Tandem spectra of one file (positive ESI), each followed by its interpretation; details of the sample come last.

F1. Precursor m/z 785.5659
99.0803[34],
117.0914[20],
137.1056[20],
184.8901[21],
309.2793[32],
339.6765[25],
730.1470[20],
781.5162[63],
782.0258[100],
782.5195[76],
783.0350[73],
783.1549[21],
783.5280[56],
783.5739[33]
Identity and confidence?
Low-mass fragments fit 117.0914 C6H13O2+, 99.0803 C6H11O+. No confident formula. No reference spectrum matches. RT = 9.2 min

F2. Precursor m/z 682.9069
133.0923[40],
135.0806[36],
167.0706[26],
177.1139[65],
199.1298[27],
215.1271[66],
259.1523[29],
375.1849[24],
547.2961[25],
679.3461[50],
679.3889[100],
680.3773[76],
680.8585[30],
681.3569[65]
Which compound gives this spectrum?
Low-mass fragments fit 167.0706 C9H11O3+, 135.0806 C9H11O+. No confident formula. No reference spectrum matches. RT = 4.1 min

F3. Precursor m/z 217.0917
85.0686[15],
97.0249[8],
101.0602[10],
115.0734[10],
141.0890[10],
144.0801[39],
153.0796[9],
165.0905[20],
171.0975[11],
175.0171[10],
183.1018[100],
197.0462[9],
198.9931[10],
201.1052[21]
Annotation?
Low-mass fragments fit 144.0801 C10H10N+, 101.0602 C5H9O2+. No confident formula. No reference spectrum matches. RT = 1.5 min

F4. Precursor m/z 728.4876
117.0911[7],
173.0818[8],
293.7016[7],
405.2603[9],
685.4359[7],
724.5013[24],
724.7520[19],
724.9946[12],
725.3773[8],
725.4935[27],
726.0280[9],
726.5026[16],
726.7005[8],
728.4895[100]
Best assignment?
Low-mass fragments fit 117.0911 C6H13O2+. No confident formula. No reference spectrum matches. RT = 9.7 min
